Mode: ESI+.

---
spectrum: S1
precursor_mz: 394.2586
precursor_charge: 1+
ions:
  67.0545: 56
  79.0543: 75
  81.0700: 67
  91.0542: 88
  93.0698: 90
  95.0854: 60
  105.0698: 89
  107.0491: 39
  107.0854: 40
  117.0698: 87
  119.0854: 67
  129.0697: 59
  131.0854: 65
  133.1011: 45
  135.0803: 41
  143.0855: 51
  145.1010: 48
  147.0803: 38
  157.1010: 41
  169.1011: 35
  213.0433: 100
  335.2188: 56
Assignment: Ion C22H36NO5+, likely [M+NH4]+ of C22H32O5; structure open. Observed at 4.9 min.
Peaks:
- 67.0545 = C5H7+
- 79.0543 = C6H7+
- 81.0700 = C6H9+
- 91.0542 = C7H7+
- 93.0698 = C7H9+
- 95.0854 = C7H11+
- 105.0698 = C8H9+
- 107.0491 = C7H7O+
- 107.0854 = C8H11+
- 117.0698 = C9H9+
- 119.0854 = C9H11+
- 129.0697 = C10H9+
- 131.0854 = C10H11+
- 133.1011 = C10H13+
- 135.0803 = C9H11O+
- 143.0855 = C11H11+
- 145.1010 = C11H13+
- 147.0803 = C10H11O+
- 157.1010 = C12H13+
- 169.1011 = C13H13+

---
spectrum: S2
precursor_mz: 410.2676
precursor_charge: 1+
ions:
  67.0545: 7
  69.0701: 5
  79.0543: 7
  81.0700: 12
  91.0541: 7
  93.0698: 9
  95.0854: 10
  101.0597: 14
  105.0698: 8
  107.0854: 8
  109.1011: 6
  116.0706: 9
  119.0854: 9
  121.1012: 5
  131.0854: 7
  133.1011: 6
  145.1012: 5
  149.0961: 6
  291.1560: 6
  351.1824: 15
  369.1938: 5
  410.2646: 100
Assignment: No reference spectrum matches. Tentative formulas, best first: C26H36NO3+ (96% of fragment height). If right, neutral C26H35NO3, [M+H]+. Under C26H36NO3+: fragment formulas: 149.0961 C10H13O+, 145.1012 C11H13+, 133.1011 C10H13+, 131.0854 C10H11+, 121.1012 C9H13+, 119.0854 C9H11+, 116.0706 C5H10NO2+, 109.1011 C8H13+, 107.0854 C8H11+, 105.0698 C8H9+, 101.0597 C5H9O2+, 95.0854 C7H11+, 93.0698 C7H9+, 91.0541 C7H7+, 81.0700 C6H9+, 79.0543 C6H7+, 69.0701 C5H9+, 67.0545 C5H7+. Observed at 4.9 min.

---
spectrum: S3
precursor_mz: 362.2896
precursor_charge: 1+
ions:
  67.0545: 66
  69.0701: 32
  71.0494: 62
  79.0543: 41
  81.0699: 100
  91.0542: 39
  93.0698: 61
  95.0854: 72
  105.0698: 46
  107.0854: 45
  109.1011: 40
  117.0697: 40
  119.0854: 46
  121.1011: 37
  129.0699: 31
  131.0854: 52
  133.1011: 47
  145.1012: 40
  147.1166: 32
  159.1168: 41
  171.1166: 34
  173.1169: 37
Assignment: Tentative composition C19H40NO5+. Observed at 4.9 min.
Peaks:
- 67.0545 = C5H7+
- 69.0701 = C5H9+
- 71.0494 = C4H7O+
- 79.0543 = C6H7+
- 81.0699 = C6H9+
- 91.0542 = C7H7+
- 93.0698 = C7H9+
- 95.0854 = C7H11+
- 105.0698 = C8H9+
- 107.0854 = C8H11+
- 109.1011 = C8H13+
- 117.0697 = C9H9+
- 119.0854 = C9H11+
- 121.1011 = C9H13+
- 129.0699 = C10H9+
- 131.0854 = C10H11+
- 133.1011 = C10H13+
- 145.1012 = C11H13+
- 147.1166 = C11H15+
- 159.1168 = C12H15+
- 171.1166 = C13H15+ loss of C6H25NO5
- 173.1169 = C9H17O3+ loss of C10H23NO2

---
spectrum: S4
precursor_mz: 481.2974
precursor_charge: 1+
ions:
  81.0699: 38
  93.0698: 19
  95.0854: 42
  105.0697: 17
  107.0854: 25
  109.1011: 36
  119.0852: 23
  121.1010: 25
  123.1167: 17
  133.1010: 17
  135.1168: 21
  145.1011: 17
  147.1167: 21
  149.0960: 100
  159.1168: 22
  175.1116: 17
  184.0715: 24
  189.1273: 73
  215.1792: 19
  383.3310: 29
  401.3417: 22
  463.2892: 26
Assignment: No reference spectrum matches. No formula scored well. Neutral losses: SO3 to 401.3417. Small ions: 159.1168 C12H15+, 149.0960 C10H13O+, 147.1167 C11H15+, 145.1011 C11H13+, 135.1168 C10H15+, 133.1010 C10H13+, 123.1167 C9H15+, 121.1010 C9H13+, 119.0852 C9H11+, 109.1011 C8H13+, 107.0854 C8H11+, 105.0697 C8H9+, 95.0854 C7H11+, 93.0698 C7H9+, 81.0699 C6H9+. Observed at 4.9 min.

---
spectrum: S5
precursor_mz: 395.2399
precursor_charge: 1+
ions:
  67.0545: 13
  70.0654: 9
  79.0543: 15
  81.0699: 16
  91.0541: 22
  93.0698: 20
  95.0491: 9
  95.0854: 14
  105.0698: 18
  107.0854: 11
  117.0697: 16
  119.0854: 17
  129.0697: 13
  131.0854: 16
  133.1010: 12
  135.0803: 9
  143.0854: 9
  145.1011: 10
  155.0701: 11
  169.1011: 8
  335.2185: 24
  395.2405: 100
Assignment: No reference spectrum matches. No formula scored well. Neutral losses: C2H4O2 to 335.2185. Small ions: 169.1011 C13H13+, 145.1011 C11H13+, 143.0854 C11H11+, 133.1010 C10H13+, 131.0854 C10H11+, 129.0697 C10H9+, 119.0854 C9H11+, 117.0697 C9H9+, 107.0854 C8H11+, 105.0698 C8H9+, 95.0854 C7H11+, 95.0491 C6H7O+, 93.0698 C7H9+, 91.0541 C7H7+, 81.0699 C6H9+, 79.0543 C6H7+, 70.0654 C4H8N+, 67.0545 C5H7+. Commonly read as 91.0541 (benzyl or tropylium), 70.0654 (proline immonium), though other structures fit. Observed at 4.9 min.

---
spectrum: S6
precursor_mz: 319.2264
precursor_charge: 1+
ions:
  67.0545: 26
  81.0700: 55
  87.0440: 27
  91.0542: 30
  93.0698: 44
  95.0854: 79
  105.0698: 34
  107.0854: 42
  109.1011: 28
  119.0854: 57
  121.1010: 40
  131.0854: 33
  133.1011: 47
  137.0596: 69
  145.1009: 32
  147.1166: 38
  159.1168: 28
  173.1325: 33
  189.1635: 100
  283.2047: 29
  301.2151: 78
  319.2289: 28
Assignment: Ion formula C20H31O3+; adduct and structure open. This scan alone may not settle the call. Observed at 4.9 min.
Peaks:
- 67.0545 = C5H7+
- 81.0700 = C6H9+
- 87.0440 = C4H7O2+
- 91.0542 = C7H7+
- 93.0698 = C7H9+
- 95.0854 = C7H11+
- 105.0698 = C8H9+
- 107.0854 = C8H11+
- 109.1011 = C8H13+
- 119.0854 = C9H11+
- 121.1010 = C9H13+ loss of C11H18O3
- 131.0854 = C10H11+ loss of C10H20O3
- 133.1011 = C10H13+ loss of C10H18O3
- 137.0596 = C8H9O2+ loss of C12H22O
- 145.1009 = C11H13+ loss of C9H18O3
- 147.1166 = C11H15+ loss of C9H16O3
- 159.1168 = C12H15+ loss of C8H16O3
- 173.1325 = C13H17+ loss of C7H14O3
- 189.1635 = C14H21+ loss of C6H10O3
- 283.2047 = C20H27O+ loss of 2 H2O
- 301.2151 = C20H29O2+ loss of H2O
- 319.2289 = precursor

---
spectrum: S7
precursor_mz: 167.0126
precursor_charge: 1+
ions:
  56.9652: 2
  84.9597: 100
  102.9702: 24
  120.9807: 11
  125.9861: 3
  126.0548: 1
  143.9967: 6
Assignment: Likely inorganic or metal-containing ion. Observed at 4.9 min.

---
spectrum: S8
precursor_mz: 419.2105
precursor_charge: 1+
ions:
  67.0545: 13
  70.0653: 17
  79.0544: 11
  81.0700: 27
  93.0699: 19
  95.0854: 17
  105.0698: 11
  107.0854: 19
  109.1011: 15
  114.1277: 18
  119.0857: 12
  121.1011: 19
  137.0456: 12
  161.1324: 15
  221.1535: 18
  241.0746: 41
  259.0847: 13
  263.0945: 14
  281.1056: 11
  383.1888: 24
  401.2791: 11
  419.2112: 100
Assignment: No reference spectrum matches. Tentative formulas, best first: C21H31N4O3S+ (91% of fragment height). Neutral losses: 2 H2O to 383.1888. Small ions: 161.1324 C12H17+, 121.1011 C9H13+, 119.0857 C9H11+, 114.1277 C7H16N+, 109.1011 C8H13+, 107.0854 C8H11+, 105.0698 C8H9+, 95.0854 C7H11+, 93.0699 C7H9+, 81.0700 C6H9+, 79.0544 C6H7+, 70.0653 C4H8N+, 67.0545 C5H7+. Commonly read as 70.0653 (proline immonium), though other structures fit. Observed at 4.9 min.

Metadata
Species: Homo sapiens
Instrument: Q Exactive
Study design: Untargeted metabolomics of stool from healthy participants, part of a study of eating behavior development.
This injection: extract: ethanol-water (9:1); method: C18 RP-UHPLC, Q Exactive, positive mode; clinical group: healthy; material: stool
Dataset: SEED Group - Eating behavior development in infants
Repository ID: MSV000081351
